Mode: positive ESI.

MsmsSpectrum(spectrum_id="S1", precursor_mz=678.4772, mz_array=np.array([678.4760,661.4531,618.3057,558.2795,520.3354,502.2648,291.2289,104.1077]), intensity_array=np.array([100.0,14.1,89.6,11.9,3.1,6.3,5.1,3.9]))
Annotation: Tentative composition C35H68NO11+. A better scan would help confirm this. Observed at 1.3 min.

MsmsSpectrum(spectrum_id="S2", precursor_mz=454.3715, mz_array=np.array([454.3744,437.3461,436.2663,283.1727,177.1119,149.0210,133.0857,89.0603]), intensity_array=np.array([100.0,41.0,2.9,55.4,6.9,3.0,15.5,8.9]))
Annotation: Neutral losses: NH3 to 437.3461. By mass alone: 89.0603 C4H9O2+. Commonly read as 89.0603 (polyethylene glycol unit), though other structures fit. Observed at 1.4 min.

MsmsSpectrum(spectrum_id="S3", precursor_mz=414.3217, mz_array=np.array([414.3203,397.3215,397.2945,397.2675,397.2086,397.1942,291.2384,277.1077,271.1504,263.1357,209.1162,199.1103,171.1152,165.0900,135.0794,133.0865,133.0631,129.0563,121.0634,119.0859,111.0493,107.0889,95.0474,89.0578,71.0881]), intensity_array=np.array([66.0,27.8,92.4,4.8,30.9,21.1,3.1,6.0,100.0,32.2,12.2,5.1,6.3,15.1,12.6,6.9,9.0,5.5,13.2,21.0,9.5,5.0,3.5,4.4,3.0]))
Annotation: By mass alone: 133.0865 C6H13O3+, 119.0859 C9H11+. Observed at 1.5 min.

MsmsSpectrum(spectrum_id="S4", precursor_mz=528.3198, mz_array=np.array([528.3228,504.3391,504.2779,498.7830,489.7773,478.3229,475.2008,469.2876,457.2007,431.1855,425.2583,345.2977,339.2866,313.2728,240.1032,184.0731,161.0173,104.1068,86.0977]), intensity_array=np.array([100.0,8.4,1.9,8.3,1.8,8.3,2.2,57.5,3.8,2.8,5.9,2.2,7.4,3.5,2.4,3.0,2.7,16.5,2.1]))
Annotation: Tentative formulas, best first: C33H42N3O3+ (score 0.11, explains 54%). By mass alone: 104.1068 C5H14NO+. Commonly read as 104.1068 (choline), though other structures fit. Observed at 1.7 min.

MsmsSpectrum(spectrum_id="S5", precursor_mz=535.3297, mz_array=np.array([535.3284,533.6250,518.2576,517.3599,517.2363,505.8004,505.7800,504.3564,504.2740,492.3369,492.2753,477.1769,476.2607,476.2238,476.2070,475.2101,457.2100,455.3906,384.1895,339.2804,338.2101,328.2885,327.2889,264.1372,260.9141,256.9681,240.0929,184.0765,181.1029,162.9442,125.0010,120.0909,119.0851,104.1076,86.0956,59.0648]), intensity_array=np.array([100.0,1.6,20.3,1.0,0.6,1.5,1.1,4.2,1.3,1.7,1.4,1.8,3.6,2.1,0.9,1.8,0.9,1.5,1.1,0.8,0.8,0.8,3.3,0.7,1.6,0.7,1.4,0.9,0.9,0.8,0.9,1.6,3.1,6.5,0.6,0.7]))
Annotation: By mass alone: 119.0851 C9H11+, 104.1076 C5H14NO+. Commonly read as 104.1076 (choline), though other structures fit. Observed at 1.9 min.

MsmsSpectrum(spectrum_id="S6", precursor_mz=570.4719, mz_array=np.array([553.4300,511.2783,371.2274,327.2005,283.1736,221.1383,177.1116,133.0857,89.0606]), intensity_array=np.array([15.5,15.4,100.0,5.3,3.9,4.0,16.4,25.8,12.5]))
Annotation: Tentative composition C33H64NO6+. This spectrum alone may not be enough to confirm it. Observed at 1.9 min.

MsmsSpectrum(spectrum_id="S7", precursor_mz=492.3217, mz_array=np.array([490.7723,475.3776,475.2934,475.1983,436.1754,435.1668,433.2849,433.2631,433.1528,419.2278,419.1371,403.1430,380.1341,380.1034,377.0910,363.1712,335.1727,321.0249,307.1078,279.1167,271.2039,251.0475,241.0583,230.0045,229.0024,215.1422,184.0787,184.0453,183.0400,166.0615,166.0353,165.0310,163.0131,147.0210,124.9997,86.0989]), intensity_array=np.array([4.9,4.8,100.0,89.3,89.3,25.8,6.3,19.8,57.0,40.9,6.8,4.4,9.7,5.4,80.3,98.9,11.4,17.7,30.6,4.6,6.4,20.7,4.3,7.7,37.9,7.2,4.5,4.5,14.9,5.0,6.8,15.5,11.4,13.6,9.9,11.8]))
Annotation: Tentative composition C28H47NO4P+. A better scan would help confirm this. Observed at 1.9 min.

MsmsSpectrum(spectrum_id="S8", precursor_mz=621.4227, mz_array=np.array([619.4550,529.3301,522.3632,522.3525,517.1786,510.3487,505.2760,451.2648,341.1923,185.0727,184.0724]), intensity_array=np.array([3.2,6.1,5.7,3.6,3.6,3.6,3.6,4.7,4.7,23.6,100.0]), ion=["","C28H50O7P+ (C3H12N2O lost)","","","","","","","","","C5H15NO4P+"])
Annotation: Tentative composition C31H62N2O8P+. Observed at 2.0 min.

MsmsSpectrum(spectrum_id="S9", precursor_mz=660.4239, mz_array=np.array([660.4213,658.3085,643.4771,625.4196,601.3387,601.3076,477.3701,477.3496,461.2801,460.2868,459.2825,184.0724,133.0864]), intensity_array=np.array([100.0,0.9,1.0,1.4,0.9,0.7,0.6,1.0,2.3,0.9,0.8,17.8,0.9]), ion=["C34H63NO9P+ precursor","","","","","","","C29H50O3P+","","","","C5H15NO4P+",""])
Annotation: Tentatively the lipid PS O-28:3 (C34H62NO9P, [M+H]+). A better scan would help confirm this. Observed at 2.0 min.

MsmsSpectrum(spectrum_id="S10", precursor_mz=511.3879, mz_array=np.array([509.7226,493.3465,434.2737,328.2913,185.0761,184.0731,124.9998,105.1105,104.1079,86.0974]), intensity_array=np.array([5.2,55.6,3.4,7.7,31.8,100.0,6.2,7.0,25.3,4.6]), ion=["","","","","","C5H15NO4P+","C2H6O4P+","","C5H14NO+","C5H12N+"])
Annotation: Tentative composition C25H56N2O6P+. A better scan would help confirm this. Observed at 2.0 min.

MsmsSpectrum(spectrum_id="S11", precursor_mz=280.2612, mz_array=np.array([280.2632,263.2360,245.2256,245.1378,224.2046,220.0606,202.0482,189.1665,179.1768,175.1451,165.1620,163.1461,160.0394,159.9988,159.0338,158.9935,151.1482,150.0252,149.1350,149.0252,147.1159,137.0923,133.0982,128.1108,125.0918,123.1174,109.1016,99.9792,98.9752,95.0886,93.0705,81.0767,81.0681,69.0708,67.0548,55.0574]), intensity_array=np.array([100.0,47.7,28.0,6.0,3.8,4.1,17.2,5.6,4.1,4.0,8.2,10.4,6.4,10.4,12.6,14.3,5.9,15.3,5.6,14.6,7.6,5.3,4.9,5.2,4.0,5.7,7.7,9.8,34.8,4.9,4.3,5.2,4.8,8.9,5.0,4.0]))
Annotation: Tentative composition C18H34NO+. Observed at 2.1 min.

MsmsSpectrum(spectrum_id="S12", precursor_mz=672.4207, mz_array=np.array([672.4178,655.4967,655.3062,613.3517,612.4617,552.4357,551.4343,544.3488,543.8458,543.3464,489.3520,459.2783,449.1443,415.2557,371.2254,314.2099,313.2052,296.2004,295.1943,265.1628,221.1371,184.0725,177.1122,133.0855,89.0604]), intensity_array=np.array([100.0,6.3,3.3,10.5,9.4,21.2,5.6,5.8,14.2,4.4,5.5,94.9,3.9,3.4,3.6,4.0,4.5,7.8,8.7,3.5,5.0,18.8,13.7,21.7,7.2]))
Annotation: Tentative composition C35H63NO9P+. A better scan would help confirm this. Observed at 2.2 min.

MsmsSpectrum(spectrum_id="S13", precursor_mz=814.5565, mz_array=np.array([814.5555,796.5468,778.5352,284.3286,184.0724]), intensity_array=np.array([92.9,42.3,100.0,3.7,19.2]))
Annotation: Neutral losses: H2O to 796.5468, 2 H2O to 778.5352. Observed at 2.2 min.

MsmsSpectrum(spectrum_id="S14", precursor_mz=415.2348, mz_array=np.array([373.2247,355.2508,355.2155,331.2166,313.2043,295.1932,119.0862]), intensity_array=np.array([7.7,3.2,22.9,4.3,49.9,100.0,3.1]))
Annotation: Tentative formulas, best first: C18H41O6P2+ (score 0.13, explains 93%). Neutral losses: C2H4O2 to 355.2155. Observed at 2.2 min.

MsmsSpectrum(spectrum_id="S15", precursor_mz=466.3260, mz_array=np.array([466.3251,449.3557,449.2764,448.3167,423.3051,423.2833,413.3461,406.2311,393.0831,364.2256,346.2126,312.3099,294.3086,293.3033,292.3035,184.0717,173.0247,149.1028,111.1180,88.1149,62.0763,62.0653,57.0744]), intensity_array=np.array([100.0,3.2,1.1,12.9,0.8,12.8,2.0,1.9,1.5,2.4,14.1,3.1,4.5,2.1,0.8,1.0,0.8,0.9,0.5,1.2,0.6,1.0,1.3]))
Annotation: Tentative formulas, best first: C25H44N3O5+ (score 0.38, explains 41%). Neutral losses: H2O to 448.3167. Observed at 2.2 min.

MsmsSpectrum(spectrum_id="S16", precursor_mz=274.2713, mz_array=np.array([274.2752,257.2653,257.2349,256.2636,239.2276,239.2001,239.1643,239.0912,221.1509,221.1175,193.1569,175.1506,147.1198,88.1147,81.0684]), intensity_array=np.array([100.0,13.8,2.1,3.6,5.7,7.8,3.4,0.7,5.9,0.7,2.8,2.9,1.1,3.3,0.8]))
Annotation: Tentative composition C16H36NO2+. A better scan would help confirm this. Observed at 2.3 min.

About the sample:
Source: Rattus norvegicus
Study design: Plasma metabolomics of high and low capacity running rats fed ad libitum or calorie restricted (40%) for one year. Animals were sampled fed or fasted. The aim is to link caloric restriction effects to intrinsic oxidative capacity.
Feeding state: Fed
Genotype: high capacity runner
Time: 52 weeks of diet
Method: reversed phase LC-QTOF
Material: plasma
Treatment: ad libitum feeding
Dataset: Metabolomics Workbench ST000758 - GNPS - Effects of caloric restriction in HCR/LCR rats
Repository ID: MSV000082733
